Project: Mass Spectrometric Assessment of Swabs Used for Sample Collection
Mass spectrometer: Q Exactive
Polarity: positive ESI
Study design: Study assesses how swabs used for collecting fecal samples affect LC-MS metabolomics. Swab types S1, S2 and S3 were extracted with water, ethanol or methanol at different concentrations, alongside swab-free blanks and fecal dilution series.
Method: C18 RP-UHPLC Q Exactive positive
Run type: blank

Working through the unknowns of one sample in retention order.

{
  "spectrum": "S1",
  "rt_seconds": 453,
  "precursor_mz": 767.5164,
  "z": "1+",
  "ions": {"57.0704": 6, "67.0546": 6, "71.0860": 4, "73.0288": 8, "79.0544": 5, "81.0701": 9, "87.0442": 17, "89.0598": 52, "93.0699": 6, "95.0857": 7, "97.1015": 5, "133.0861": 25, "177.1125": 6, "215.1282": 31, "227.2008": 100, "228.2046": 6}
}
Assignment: Small ions: 95.0857 C7H11+, 93.0699 C7H9+, 89.0598 C4H9O2+, 87.0442 C4H7O2+, 81.0701 C6H9+, 79.0544 C6H7+, 73.0288 C3H5O2+, 67.0546 C5H7+, 57.0704 C4H9+. No formula scored well. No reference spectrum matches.

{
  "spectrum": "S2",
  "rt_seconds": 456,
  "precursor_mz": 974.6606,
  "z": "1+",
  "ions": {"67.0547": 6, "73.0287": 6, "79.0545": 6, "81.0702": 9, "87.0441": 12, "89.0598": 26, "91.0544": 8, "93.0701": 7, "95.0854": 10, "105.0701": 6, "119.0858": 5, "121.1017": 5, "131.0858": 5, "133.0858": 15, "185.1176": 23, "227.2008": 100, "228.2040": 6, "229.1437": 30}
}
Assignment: Small ions: 121.1017 C9H13+, 119.0858 C9H11+, 105.0701 C8H9+, 95.0854 C7H11+, 93.0701 C7H9+, 91.0544 C7H7+, 89.0598 C4H9O2+, 87.0441 C4H7O2+, 81.0702 C6H9+, 79.0545 C6H7+, 73.0287 C3H5O2+, 67.0547 C5H7+. No formula scored well. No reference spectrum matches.

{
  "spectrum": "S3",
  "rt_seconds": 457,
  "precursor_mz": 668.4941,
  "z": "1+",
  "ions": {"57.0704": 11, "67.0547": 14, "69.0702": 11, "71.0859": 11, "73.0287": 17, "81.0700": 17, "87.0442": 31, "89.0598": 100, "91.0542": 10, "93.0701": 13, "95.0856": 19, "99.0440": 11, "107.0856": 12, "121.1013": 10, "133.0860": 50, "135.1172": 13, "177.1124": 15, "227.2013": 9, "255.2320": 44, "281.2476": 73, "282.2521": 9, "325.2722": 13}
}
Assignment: C34H70NO11+; most likely C34H66O11 as [M+NH4]+. No structure assigned. Estimated probability 0.76.
Annotated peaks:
  281.2476 C18H33O2+
  255.2320 C16H31O2+
  227.2013 C14H27O2+
  135.1172 C10H15+
  121.1013 C9H13+
  107.0856 C8H11+
  99.0440 C5H7O2+
  95.0856 C7H11+
  93.0701 C7H9+
  91.0542 C7H7+
  89.0598 C4H9O2+
  87.0442 C4H7O2+
  81.0700 C6H9+
  73.0287 C3H5O2+
  71.0859 C5H11+
  69.0702 C5H9+
  67.0547 C5H7+
  57.0704 C4H9+

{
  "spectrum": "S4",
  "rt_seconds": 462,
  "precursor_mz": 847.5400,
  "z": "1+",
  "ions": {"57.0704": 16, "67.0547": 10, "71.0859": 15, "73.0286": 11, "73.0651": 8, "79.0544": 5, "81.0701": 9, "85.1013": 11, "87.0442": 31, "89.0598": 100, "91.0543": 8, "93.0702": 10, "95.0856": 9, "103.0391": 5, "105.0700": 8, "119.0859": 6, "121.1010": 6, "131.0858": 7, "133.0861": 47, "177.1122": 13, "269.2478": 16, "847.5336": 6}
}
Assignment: C42H80NaO15+; most likely C42H80O15 as [M+Na]+. No structure assigned. Another ion of the same compound would help confirm this. Estimated probability 0.70.
Annotated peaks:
  847.5336 C42H80NaO15+ (precursor)
  269.2478 C17H33O2+
  131.0858 C10H11+
  121.1010 C9H13+
  119.0859 C9H11+
  105.0700 C8H9+
  103.0391 C4H7O3+
  95.0856 C7H11+
  93.0702 C7H9+
  91.0543 C7H7+
  89.0598 C4H9O2+
  87.0442 C4H7O2+
  85.1013 C6H13+
  81.0701 C6H9+
  79.0544 C6H7+
  73.0651 C4H9O+
  73.0286 C3H5O2+
  71.0859 C5H11+
  67.0547 C5H7+
  57.0704 C4H9+

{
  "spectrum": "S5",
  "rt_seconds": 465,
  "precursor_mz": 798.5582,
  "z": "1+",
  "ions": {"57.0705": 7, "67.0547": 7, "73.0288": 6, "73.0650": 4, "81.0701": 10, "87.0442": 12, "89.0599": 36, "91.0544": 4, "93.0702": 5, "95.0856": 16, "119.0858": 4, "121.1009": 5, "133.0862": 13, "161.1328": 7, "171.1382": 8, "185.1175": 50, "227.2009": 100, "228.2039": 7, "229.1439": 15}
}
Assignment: C40H80NO14+; most likely C40H76O14 as [M+NH4]+. No structure assigned. Estimated probability 0.81.
Annotated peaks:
  229.1439 C12H21O4+
  227.2009 C14H27O2+
  185.1175 C10H17O3+
  171.1382 C10H19O2+
  161.1328 C12H17+
  121.1009 C9H13+
  119.0858 C9H11+
  95.0856 C7H11+
  93.0702 C7H9+
  91.0544 C7H7+
  89.0599 C4H9O2+
  87.0442 C4H7O2+
  81.0701 C6H9+
  73.0650 C4H9O+
  73.0288 C3H5O2+
  67.0547 C5H7+
  57.0705 C4H9+
Chance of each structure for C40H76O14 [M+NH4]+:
  CCCCCCCCCCCC(=O)OCCOCCOCCOCCOCCOCCOCCOCCOCCOC(=O)CCCCCCCCC(=O)O (in silico) (0.15)
  not listed (0.85)

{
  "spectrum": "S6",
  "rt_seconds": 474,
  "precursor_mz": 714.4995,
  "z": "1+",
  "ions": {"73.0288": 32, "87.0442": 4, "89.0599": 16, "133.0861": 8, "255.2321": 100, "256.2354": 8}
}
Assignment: Candidate ion formulas, none certain: C35H72NO13+ (94% of fragment height). The first would be C35H68O13 as [M+NH4]+. Under C35H72NO13+: assigned ions: 255.2321 C16H31O2+, 89.0599 C4H9O2+, 87.0442 C4H7O2+, 73.0288 C3H5O2+. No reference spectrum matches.

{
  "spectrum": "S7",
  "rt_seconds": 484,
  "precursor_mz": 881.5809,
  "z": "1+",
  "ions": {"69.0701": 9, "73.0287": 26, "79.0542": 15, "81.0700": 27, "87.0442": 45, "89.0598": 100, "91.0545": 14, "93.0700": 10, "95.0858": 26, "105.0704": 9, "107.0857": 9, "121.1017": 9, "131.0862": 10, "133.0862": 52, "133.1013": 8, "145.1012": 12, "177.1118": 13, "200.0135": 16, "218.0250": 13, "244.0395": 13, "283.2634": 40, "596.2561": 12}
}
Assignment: Small ions: 145.1012 C11H13+, 131.0862 C10H11+, 121.1017 C9H13+, 107.0857 C8H11+, 105.0704 C8H9+, 95.0858 C7H11+, 93.0700 C7H9+, 91.0545 C7H7+, 89.0598 C4H9O2+, 87.0442 C4H7O2+, 81.0700 C6H9+, 79.0542 C6H7+, 73.0287 C3H5O2+, 69.0701 C5H9+. No formula scored well. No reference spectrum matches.

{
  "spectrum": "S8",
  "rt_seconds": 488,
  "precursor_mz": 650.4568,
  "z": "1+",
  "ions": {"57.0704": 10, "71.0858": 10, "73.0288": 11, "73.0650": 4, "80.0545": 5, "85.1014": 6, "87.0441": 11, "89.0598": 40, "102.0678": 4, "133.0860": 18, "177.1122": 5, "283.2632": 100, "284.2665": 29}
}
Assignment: Small ions: 89.0598 C4H9O2+, 87.0441 C4H7O2+, 85.1014 C6H13+, 73.0288 C3H5O2+, 71.0858 C5H11+, 57.0704 C4H9+. No formula scored well. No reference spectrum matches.

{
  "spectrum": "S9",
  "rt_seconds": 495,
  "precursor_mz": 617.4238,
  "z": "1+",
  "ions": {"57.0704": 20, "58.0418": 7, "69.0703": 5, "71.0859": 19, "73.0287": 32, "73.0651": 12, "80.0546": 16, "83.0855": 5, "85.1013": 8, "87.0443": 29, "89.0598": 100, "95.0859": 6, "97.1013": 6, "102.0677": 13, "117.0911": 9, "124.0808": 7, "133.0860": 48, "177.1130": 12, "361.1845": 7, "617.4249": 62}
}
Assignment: Small ions: 117.0911 C6H13O2+, 97.1013 C7H13+, 95.0859 C7H11+, 89.0598 C4H9O2+, 87.0443 C4H7O2+, 85.1013 C6H13+, 73.0651 C4H9O+, 73.0287 C3H5O2+, 71.0859 C5H11+, 69.0703 C5H9+, 57.0704 C4H9+. Candidate ion formulas, none certain: C31H62NaO10+ (84% of fragment height). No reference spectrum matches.

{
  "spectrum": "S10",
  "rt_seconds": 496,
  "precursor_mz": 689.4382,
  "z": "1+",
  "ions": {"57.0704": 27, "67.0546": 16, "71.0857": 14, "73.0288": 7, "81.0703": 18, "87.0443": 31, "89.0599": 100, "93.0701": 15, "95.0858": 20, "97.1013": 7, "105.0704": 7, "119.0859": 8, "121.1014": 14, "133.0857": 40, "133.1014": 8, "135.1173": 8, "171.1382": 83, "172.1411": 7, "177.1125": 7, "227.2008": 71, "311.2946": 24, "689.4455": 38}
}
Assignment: Candidate ion formulas, none certain: C36H66O10P+ (97% of fragment height); C38H61N2O9+ (97% of fragment height). The first would be C36H65O10P as [M+H]+. Under C36H66O10P+: main product ions: 311.2946 C20H39O2+, 227.2008 C14H27O2+, 171.1382 C10H19O2+, 135.1173 C10H15+, 121.1014 C9H13+, 119.0859 C9H11+, 105.0704 C8H9+, 97.1013 C7H13+, 95.0858 C7H11+, 93.0701 C7H9+, 87.0443 C4H7O2+, 81.0703 C6H9+, 73.0288 C3H5O2+, 71.0857 C5H11+, 67.0546 C5H7+, 57.0704 C4H9+. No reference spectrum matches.

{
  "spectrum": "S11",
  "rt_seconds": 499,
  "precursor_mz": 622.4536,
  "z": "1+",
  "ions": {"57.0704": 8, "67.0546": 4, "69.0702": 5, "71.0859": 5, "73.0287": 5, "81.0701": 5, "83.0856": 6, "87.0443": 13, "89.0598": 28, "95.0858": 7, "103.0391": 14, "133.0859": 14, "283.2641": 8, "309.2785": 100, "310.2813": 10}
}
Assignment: Tentatively Tween 80, CCCCCCCCC=CCCCCCCCC(=O)OCCOCC(OCCO)C1OCC(OCCO)C1OCCO or a related isomer (C32H60O10, [M+NH4]+). Estimated probability 0.56.
Annotated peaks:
  309.2785 C20H37O2+
  283.2641 C18H35O2+
  103.0391 C4H7O3+
  95.0858 C7H11+
  89.0598 C4H9O2+
  87.0443 C4H7O2+
  83.0856 C6H11+
  81.0701 C6H9+
  73.0287 C3H5O2+
  71.0859 C5H11+
  69.0702 C5H9+
  67.0546 C5H7+
  57.0704 C4H9+
Chance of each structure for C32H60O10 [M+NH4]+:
  Tween 80, CCCCCCCCC=CCCCCCCCC(=O)OCCOCC(OCCO)C1OCC(OCCO)C1OCCO (0.18)
  not listed (0.82)

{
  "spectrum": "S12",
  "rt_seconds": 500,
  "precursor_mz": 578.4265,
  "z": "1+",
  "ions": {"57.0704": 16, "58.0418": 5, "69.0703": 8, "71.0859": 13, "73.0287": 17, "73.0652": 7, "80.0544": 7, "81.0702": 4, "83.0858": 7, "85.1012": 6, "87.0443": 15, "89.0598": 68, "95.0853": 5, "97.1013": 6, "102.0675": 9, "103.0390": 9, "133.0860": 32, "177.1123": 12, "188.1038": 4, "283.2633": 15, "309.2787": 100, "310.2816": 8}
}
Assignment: Ion formula probably C30H60NO9+. Estimated probability 0.56.
Annotated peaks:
  309.2787 C20H37O2+
  283.2633 C18H35O2+
  103.0390 C4H7O3+
  97.1013 C7H13+
  95.0853 C7H11+
  89.0598 C4H9O2+
  87.0443 C4H7O2+
  85.1012 C6H13+
  83.0858 C6H11+
  81.0702 C6H9+
  73.0652 C4H9O+
  73.0287 C3H5O2+
  71.0859 C5H11+
  69.0703 C5H9+
  57.0704 C4H9+
Chance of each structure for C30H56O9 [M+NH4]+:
  CCCCCCCCC=CCCCCCCCC(=O)OCCOCCOCCOCCOCCOCC(=O)O (in silico) (0.12)
  not listed (0.88)

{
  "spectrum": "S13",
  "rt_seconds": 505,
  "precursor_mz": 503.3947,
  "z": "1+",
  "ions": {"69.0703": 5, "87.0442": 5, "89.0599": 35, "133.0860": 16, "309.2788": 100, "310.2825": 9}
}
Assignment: C28H55O7+; most likely C28H54O7 as [M+H]+. No structure assigned. Estimated probability 0.77.
Annotated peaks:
  309.2788 C20H37O2+
  87.0442 C4H7O2+
  69.0703 C5H9+

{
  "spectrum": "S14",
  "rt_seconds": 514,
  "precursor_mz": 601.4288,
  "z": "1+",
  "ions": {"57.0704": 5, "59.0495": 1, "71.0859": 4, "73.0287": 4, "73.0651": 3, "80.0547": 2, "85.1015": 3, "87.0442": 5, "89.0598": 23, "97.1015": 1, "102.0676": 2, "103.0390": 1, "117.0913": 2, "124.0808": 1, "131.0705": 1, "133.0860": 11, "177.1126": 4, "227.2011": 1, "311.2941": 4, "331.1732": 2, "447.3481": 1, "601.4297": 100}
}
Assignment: C31H62NaO9+; most likely C31H62O9 as [M+Na]+. No structure assigned. Another ion of the same compound would help confirm this. Estimated probability 0.81.
Annotated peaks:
  601.4297 C31H62NaO9+ (precursor)
  447.3481 C28H47O4+
  331.1732 C14H28NaO7+
  311.2941 C20H39O2+
  227.2011 C14H27O2+
  131.0705 C6H11O3+
  117.0913 C6H13O2+
  103.0390 C4H7O3+
  97.1015 C7H13+
  87.0442 C4H7O2+
  85.1015 C6H13+
  73.0651 C4H9O+
  73.0287 C3H5O2+
  71.0859 C5H11+
  59.0495 C3H7O+
  57.0704 C4H9+

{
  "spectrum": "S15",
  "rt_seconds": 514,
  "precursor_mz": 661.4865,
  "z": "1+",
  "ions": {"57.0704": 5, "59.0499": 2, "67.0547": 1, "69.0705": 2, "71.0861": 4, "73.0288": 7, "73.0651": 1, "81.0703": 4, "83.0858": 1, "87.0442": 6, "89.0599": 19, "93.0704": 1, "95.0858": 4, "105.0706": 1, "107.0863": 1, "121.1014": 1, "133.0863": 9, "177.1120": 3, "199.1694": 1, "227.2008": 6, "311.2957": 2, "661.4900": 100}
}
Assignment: Tentatively CCCCCCCCCCCCCCCCOCCOCCOCCOCCOCCOCCOCCOCCOCCO or a related isomer (C34H70O10, [M+Na]+). Likely class: Organooxygen compounds. Another ion of the same compound would help confirm this. Estimated probability 0.51.
Annotated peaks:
  661.4900 C34H70NaO10+ (precursor)
  311.2957 C20H39O2+
  227.2008 C14H27O2+
  199.1694 C12H23O2+
  121.1014 C9H13+
  107.0863 C8H11+
  105.0706 C8H9+
  95.0858 C7H11+
  93.0704 C7H9+
  87.0442 C4H7O2+
  83.0858 C6H11+
  81.0703 C6H9+
  73.0651 C4H9O+
  73.0288 C3H5O2+
  71.0861 C5H11+
  69.0705 C5H9+
  67.0547 C5H7+
  59.0499 C3H7O+
  57.0704 C4H9+

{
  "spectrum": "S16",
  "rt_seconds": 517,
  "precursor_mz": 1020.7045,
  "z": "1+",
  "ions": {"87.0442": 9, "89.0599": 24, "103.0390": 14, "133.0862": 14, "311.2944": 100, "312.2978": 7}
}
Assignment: Small ions: 103.0390 C4H7O3+, 89.0599 C4H9O2+, 87.0442 C4H7O2+. No formula scored well. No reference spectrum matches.

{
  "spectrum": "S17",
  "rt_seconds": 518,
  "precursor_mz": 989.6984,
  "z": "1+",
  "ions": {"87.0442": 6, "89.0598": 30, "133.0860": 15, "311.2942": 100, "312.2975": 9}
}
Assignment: Ion formula probably C50H101O18+. Another ion of the same compound would help confirm this. Estimated probability 0.57.
Annotated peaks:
  311.2942 C20H39O2+
  89.0598 C4H9O2+
  87.0442 C4H7O2+

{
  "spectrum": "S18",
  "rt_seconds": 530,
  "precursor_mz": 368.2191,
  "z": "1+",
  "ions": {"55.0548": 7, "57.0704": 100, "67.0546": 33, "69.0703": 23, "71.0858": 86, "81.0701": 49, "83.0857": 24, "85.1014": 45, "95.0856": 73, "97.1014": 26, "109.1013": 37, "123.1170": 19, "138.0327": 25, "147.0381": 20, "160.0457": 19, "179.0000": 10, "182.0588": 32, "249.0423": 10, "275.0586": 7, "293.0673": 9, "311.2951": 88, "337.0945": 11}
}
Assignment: Small ions: 123.1170 C9H15+, 109.1013 C8H13+, 97.1014 C7H13+, 95.0856 C7H11+, 85.1014 C6H13+, 83.0857 C6H11+, 81.0701 C6H9+, 71.0858 C5H11+, 69.0703 C5H9+, 67.0546 C5H7+, 57.0704 C4H9+, 55.0548 C4H7+. No formula scored well. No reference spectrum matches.

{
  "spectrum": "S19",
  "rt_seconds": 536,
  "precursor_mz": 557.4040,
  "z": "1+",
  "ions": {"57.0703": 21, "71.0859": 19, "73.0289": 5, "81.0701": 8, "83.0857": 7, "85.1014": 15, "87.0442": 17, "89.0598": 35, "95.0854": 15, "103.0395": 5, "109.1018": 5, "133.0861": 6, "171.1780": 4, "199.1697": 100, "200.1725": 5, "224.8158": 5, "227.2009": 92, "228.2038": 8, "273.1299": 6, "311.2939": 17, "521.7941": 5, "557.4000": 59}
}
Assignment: Candidate ion formulas, none certain: C31H57O8+ (84% of fragment height). The first would be C31H56O8 as [M+H]+. Under C31H57O8+: peaks explained: 311.2939 C20H39O2+, 227.2009 C14H27O2+, 199.1697 C12H23O2+, 109.1018 C8H13+, 103.0395 C4H7O3+, 95.0854 C7H11+, 87.0442 C4H7O2+, 85.1014 C6H13+, 83.0857 C6H11+, 81.0701 C6H9+, 73.0289 C3H5O2+, 71.0859 C5H11+, 57.0703 C4H9+. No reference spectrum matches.

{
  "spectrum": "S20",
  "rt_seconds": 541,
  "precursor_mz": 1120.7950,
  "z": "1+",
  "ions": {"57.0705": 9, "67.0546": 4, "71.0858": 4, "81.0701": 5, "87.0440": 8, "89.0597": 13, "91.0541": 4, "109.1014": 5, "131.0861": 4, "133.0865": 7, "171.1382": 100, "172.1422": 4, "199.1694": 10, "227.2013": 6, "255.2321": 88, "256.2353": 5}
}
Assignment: Small ions: 171.1382 C10H19O2+, 89.0597 C4H9O2+, 87.0440 C4H7O2+, 81.0701 C6H9+, 57.0705 C4H9+. No formula scored well. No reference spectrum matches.

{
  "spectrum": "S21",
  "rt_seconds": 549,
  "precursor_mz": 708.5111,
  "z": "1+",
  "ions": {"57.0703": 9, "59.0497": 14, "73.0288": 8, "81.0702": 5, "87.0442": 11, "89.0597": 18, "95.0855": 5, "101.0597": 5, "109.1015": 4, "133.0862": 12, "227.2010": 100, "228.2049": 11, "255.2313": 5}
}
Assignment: Small ions: 101.0597 C5H9O2+, 89.0597 C4H9O2+, 87.0442 C4H7O2+, 73.0288 C3H5O2+, 59.0497 C3H7O+, 57.0703 C4H9+. No formula scored well. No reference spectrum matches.

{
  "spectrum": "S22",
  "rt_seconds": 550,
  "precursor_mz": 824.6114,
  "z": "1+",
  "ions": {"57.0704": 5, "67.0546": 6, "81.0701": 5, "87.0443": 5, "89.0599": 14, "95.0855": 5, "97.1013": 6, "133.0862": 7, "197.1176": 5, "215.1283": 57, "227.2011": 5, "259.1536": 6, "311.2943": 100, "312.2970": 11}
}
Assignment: Small ions: 97.1013 C7H13+, 89.0599 C4H9O2+, 87.0443 C4H7O2+, 67.0546 C5H7+. No formula scored well. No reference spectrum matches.
